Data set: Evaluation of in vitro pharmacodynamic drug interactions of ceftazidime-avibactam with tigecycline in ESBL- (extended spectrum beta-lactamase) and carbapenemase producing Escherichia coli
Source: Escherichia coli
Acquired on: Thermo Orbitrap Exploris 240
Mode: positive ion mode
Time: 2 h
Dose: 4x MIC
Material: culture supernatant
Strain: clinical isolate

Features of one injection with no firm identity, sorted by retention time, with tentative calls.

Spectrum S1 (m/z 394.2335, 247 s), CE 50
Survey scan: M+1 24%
vs [above 60% of base peak]: [72.0807 [C4H10N+],86.0963 [C5H12N+]]
s [25-60%]: [185.1648 [C10H21N2O+]]
m [5-25%]: [55.0542 [C4H7+],136.0756 [C8H10NO+],165.0548 [C9H9O3+]]
w [below 5%]: [119.0489,123.0438,182.0810 [C9H12NO3+],213.1591]
ID: Tentatively Leu-Val-Tyr, CC(C)CC(N)C(=O)NC(C(=O)NC(Cc1ccc(O)cc1)C(=O)O)C(C)C or a related isomer (C20H31N3O5, [M+H]+). Class: Polypeptides. Confidence 0.53.
Structure candidates for C20H31N3O5 [M+H]+, most likely first: 0.41 Leu-Val-Tyr, CC(C)CC(N)C(=O)NC(C(=O)NC(Cc1ccc(O)cc1)C(=O)O)C(C)C; 0.12 Ile-Val-Tyr, CCC(C)C(N)C(=O)NC(C(=O)NC(Cc1ccc(O)cc1)C(=O)O)C(C)C; 0.47 not listed

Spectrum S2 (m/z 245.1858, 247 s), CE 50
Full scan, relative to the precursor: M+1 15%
vs [above 60% of base peak]: [86.0963 [C5H12N+]]
m [5-25%]: [69.0698 [C5H9+],70.0650 [C4H8N+]]
w [below 5%]: [120.0811,132.1019,181.0969]
ID: Tentatively H-Leu-Ile-OH, CCC(C)C(NC(=O)C(N)CC(C)C)C(=O)O or a related isomer (C12H24N2O3, [M+H]+). Class: Carboxylic acids and derivatives. Confidence 0.58.

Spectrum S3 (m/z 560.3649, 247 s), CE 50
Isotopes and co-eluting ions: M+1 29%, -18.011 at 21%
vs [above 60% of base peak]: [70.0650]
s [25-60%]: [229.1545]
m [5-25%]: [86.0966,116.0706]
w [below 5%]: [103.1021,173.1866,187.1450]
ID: By mass alone: 116.0706 C5H10NO2+, 86.0966 C5H12N+, 70.0650 C4H8N+.

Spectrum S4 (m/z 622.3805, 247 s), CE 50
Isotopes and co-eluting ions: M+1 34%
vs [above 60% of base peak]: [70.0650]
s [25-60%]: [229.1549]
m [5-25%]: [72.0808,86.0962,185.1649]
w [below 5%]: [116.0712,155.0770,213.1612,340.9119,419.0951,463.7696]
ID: By mass alone: 86.0962 C5H12N+, 72.0808 C4H10N+, 70.0650 C4H8N+.

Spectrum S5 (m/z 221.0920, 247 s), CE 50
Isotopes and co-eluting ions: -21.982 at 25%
vs [above 60% of base peak]: [130.0650 [C9H8N+ loss of C2H5NO3],132.0442 [C8H6NO+ loss of C3H7NO2],158.0599 [C10H8NO+ loss of CH5NO2],175.0865 [C10H11N2O+ loss of CH2O2]]
s [25-60%]: [82.0525,157.0761 [C10H9N2+ loss of CH2O2 + H2O],193.1080]
m [5-25%]: [56.0494 [C3H6N+],81.0448 [C4H5N2+],83.0604 [C4H7N2+],94.0652 [C6H8N+],108.0560,110.0714,148.0872 [C10H12O+•],176.0827]
w [below 5%]: [79.0705,125.9539]
ID: [M+H]+ of C11H12N2O3; best candidate, uncertain: Oxindolylalanine, NC(CC1C(=O)Nc2ccccc21)C(=O)O. Confidence 0.58.
Structure candidates for C11H12N2O3 [M+H]+, most likely first: 0.58 Oxindolylalanine, NC(CC1C(=O)Nc2ccccc21)C(=O)O; 0.06 O=C(O)C1CC2c3ccccc3NOC2N1; 0.05 O=C(O)C1CC2(O)c3ccccc3NC2N1; 0.31 not listed

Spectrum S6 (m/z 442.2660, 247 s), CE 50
vs [above 60% of base peak]: [70.0650 [C4H8N+]]
m [5-25%]: [72.0808 [C4H10N+],86.0963 [C5H12N+],127.0864 [C6H11N2O+],155.0814 [C7H11N2O2+],169.1339 [C9H17N2O+],197.1288 [C10H17N2O2+],272.1604 [C12H22N3O4+]]
w [below 5%]: [215.1385,226.1550 [C11H20N3O2+],254.1506,329.1812,397.0147]
ID: Tentatively CCC(C)C(N)C(=O)N1CCCC1C(=O)NCC(=O)NC(C(=O)NCC(=O)O)C(C)C or a related isomer (C20H35N5O6, [M+H]+). Class: Polypeptides. Confidence 0.51.

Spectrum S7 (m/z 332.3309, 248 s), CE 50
vs [above 60% of base peak]: [91.0541 [C7H7+]]
s [25-60%]: [58.0650 [C3H8N+],86.0963 [C5H12N+],173.1284,332.3309 [precursor]]
m [5-25%]: [60.0443,72.0807 [C4H10N+],74.0600,101.0710,187.1440,240.2685 [C16H34N+ loss of C7H8]]
w [below 5%]: [56.0493 [C3H6N+],69.0699 [C5H9+],87.0552,128.1069,142.1229]
ID: Likely Benzyl-dimethyl-tetradecylammonium, CCCCCCCCCCCCCC[N+](C)(C)Cc1ccccc1 or a close isomer (C23H42N, [M]+). Class: Benzene and substituted derivatives. Confidence 0.79. The spectrum may be mixed.
Structure candidates for C23H42N [M]+, most likely first: 0.79 Benzyl-dimethyl-tetradecylammonium, CCCCCCCCCCCCCC[N+](C)(C)Cc1ccccc1; 0.07 benzyl-dodecyl-diethylazanium, CCCCCCCCCCCC[N+](CC)(CC)Cc1ccccc1; 0.14 not listed

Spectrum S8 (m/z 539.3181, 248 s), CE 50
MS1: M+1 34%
vs [above 60% of base peak]: [70.0651 [C4H8N+]]
s [25-60%]: [127.0866 [C6H11N2O+],155.0815 [C7H11N2O2+]]
m [5-25%]: [86.0965 [C5H12N+],215.1391 [C10H19N2O3+],272.1613]
w [below 5%]: [183.1486,250.1558,325.1865]
ID: Tentatively CCC(C)C(NC(=O)C1CCCN1C(=O)CN)C(=O)NCC(=O)N1CCCC1C(=O)NC(C(=O)O)C(C)C or a related isomer (C25H42N6O7, [M+H]+). Class: Polypeptides. Confidence 0.52.
Structure candidates for C25H42N6O7 [M+H]+, most likely first: 0.24 CCC(C)C(NC(=O)C1CCCN1C(=O)CN)C(=O)NCC(=O)N1CCCC1C(=O)NC(C(=O)O)C(C)C; 0.05 CC(C)CC(NC(=O)C1CCCN1C(=O)CN)C(=O)NCC(=O)N1CCCC1C(=O)NC(C(=O)O)C(C)C (in silico); 0.71 not listed

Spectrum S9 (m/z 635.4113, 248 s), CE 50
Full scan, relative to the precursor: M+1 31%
vs [above 60% of base peak]: [86.0964 [C5H12N+],225.1597 [C12H21N2O2+],242.1864 [C12H24N3O2+]]
s [25-60%]: [72.0805 [C4H10N+],84.0806 [C5H10N+],185.1651 [C10H21N2O+]]
m [5-25%]: [70.0651 [C4H8N+],85.0400 [C3H5N2O+],96.0810 [C6H10N+],112.0757 [C6H10NO+],113.0344 [C4H5N2O2+],113.1071 [C6H13N2+],141.1024 [C7H13N2O+],152.1436 [C10H18N+],197.1658,213.1601 [C11H21N2O2+],296.3419,312.9185,340.0214]
ID: Best ion formula, uncertain: C32H55N6O7+. Confidence 0.56.

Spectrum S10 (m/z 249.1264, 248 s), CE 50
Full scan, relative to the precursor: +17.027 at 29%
vs [above 60% of base peak]: [56.0494 [C3H6N+],72.0807 [C4H10N+]]
s [25-60%]: [61.0107 [C2H5S+],104.0530 [C4H10NS+]]
m [5-25%]: [55.0543 [C4H7+],70.0333,70.0652 [C4H8N+],110.0723,136.0756 [C8H10NO+],150.0579 [C5H12NO2S+ loss of C5H9NO]]
ID: Tentatively met-val, CSCCC(N)C(=O)NC(C(=O)O)C(C)C or a related isomer (C10H20N2O3S, [M+H]+). Class: Carboxylic acids and derivatives. Confidence 0.61.
Structure candidates for C10H20N2O3S [M+H]+, most likely first: 0.61 met-val, CSCCC(N)C(=O)NC(C(=O)O)C(C)C; 0.39 not listed

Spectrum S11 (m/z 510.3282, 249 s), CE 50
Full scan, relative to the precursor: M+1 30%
vs [above 60% of base peak]: [70.0650 [C4H8N+]]
s [25-60%]: [72.0807 [C4H10N+],213.1233 [C10H17N2O3+]]
m [5-25%]: [116.0705 [C5H10NO2+],171.1491 [C9H19N2O+],199.1440 [C10H19N2O2+]]
w [below 5%]: [55.0541,169.1335,197.1287]
ID: Tentatively CC(C)C(N)C(=O)NC(C(=O)NC(C(=O)N1CCCC1C(=O)N1CCCC1C(=O)O)C(C)C)C(C)C or a related isomer (C25H43N5O6, [M+H]+). Confidence 0.53.
Structure candidates for C25H43N5O6 [M+H]+, most likely first: 0.47 CC(C)C(N)C(=O)NC(C(=O)NC(C(=O)N1CCCC1C(=O)N1CCCC1C(=O)O)C(C)C)C(C)C; 0.53 not listed

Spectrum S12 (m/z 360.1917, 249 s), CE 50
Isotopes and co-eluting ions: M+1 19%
vs [above 60% of base peak]: [70.0650 [C4H8N+]]
m [5-25%]: [120.0806 [C8H10N+],217.1334 [C13H17N2O+],263.1389 [C14H19N2O3+ loss of C5H7NO]]
w [below 5%]: [86.0964,98.0600,116.0705 [C5H10NO2+]]
ID: Likely Pro-Pro-Phe, O=C(O)C(Cc1ccccc1)NC(=O)C1CCCN1C(=O)C1CCCN1 or a close isomer (C19H25N3O4, [M+H]+). Class: Polypeptides. Confidence 0.73.
Structure candidates for C19H25N3O4 [M+H]+, most likely first: 0.73 Pro-Pro-Phe, O=C(O)C(Cc1ccccc1)NC(=O)C1CCCN1C(=O)C1CCCN1; 0.27 not listed

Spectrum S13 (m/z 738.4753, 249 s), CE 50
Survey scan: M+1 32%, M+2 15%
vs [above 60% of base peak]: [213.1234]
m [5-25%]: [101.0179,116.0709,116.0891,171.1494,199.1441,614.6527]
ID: By mass alone: 171.1494 C9H19N2O+, 116.0709 C5H10NO2+.

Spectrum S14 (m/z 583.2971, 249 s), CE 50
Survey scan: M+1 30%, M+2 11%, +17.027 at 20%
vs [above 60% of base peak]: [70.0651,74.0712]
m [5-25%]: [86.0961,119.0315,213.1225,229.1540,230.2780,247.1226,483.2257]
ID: By mass alone: 86.0961 C5H12N+, 74.0712 C2H8N3+, 70.0651 C4H8N+.

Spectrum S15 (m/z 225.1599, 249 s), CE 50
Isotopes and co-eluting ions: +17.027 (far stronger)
vs [above 60% of base peak]: [84.0807 [C5H10N+],86.0963 [C5H12N+],113.1072 [C6H13N2+],141.1022 [C7H13N2O+ loss of C5H8O],225.1597 [precursor]]
s [25-60%]: [69.0698 [C5H9+],85.0396 [C3H5N2O+],112.0756 [C6H10NO+],113.0344 [C4H5N2O2+],197.1647 [C11H21N2O+ loss of CO]]
m [5-25%]: [67.0542 [C5H7+],70.0653 [C4H8N+],73.0398 [C2H5N2O+],84.0443 [C4H6NO+],85.0649 [C5H9O+],95.0491 [C6H7O+],96.0808 [C6H10N+],98.0604 [C5H8NO+],111.0554 [C5H7N2O+],114.0423,152.1433 [C10H18N+ loss of C2H3NO2],170.1056]
ID: Likely formula C12H20N2O2 ([M+H]+, ion C12H21N2O2+). Confidence 0.80.

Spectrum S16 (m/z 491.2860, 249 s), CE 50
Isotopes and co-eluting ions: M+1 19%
vs [above 60% of base peak]: [70.0650 [C4H8N+]]
m [5-25%]: [69.0256,82.0580,86.0964 [C5H12N+]]
ID: Ion formula C25H39N4O6+; adduct and structure open. This scan alone may not settle the call. Confidence 0.98.

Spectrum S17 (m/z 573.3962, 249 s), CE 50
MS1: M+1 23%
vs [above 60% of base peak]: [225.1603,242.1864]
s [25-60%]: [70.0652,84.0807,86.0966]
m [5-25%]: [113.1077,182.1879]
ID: By mass alone: 113.1077 C6H13N2+, 86.0966 C5H12N+, 84.0807 C5H10N+, 70.0652 C4H8N+.

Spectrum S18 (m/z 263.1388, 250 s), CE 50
vs [above 60% of base peak]: [70.0650 [C4H8N+],86.0963 [C5H12N+]]
s [25-60%]: [120.0807 [C8H10N+]]
m [5-25%]: [69.0698 [C5H9+],116.0706 [C5H10NO2+]]
w [below 5%]: [56.0494,103.0542,150.0582]
ID: Best ion formula, uncertain: C14H19N2O3+. This scan alone may not settle the call. Confidence 0.79. The spectrum may be mixed.

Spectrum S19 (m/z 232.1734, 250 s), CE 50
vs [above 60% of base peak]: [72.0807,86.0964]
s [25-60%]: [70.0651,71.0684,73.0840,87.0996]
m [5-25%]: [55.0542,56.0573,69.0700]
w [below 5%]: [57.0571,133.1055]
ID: Tentatively ValylIsoleucine, CCC(C)C(NC(=O)C(N)C(C)C)C(=O)O or a related isomer (C11H22N2O3, [M+H]+). Class: Carboxylic acids and derivatives. The selected precursor is its M+1 isotope peak. Confidence 0.51.

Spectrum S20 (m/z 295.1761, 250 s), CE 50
vs [above 60% of base peak]: [136.0756 [C8H10NO+]]
s [25-60%]: [91.0541 [C7H7+],95.0603 [C5H7N2+],110.0712 [C5H8N3+],112.1120 [C7H14N+],138.1025 [C7H12N3+]]
m [5-25%]: [56.0495 [C3H6N+],69.0698 [C5H9+],86.0964 [C5H12N+],119.0492 [C8H7O+],136.0870 [C7H10N3+],156.0761 [C6H10N3O2+],182.0927 [C8H12N3O2+]]
w [below 5%]: [70.0650,83.0604,121.0647,164.0819,234.1234,249.1704 [C13H21N4O+ loss of CH2O2],295.1748 [precursor]]
ID: Best ion formula, uncertain: C14H23N4O3+. Confidence 0.64. The spectrum may be mixed.

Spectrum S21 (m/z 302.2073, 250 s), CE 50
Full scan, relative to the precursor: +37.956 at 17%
vs [above 60% of base peak]: [72.0806 [C4H10N+],86.0963 [C5H12N+]]
m [5-25%]: [69.9104,143.1179 [C7H15N2O+]]
ID: Likely formula C14H27N3O4 ([M+H]+, ion C14H28N3O4+). Confidence 0.85.
Structure candidates for C14H27N3O4 [M+H]+, most likely first: 0.28 Val-Ala-Ile, CCC(C)C(NC(=O)C(C)NC(=O)C(N)C(C)C)C(=O)O; 0.09 Ala-Val-Ile, CCC(C)C(NC(=O)C(NC(=O)C(C)N)C(C)C)C(=O)O; 0.07 Ala-Val-Leu, CC(C)CC(NC(=O)C(NC(=O)C(C)N)C(C)C)C(=O)O; 0.06 Val-Leu-Ala, CC(C)CC(NC(=O)C(N)C(C)C)C(=O)NC(C)C(=O)O; 0.50 not listed

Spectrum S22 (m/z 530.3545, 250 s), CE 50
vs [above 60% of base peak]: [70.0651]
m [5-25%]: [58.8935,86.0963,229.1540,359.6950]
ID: By mass alone: 86.0963 C5H12N+, 70.0651 C4H8N+.
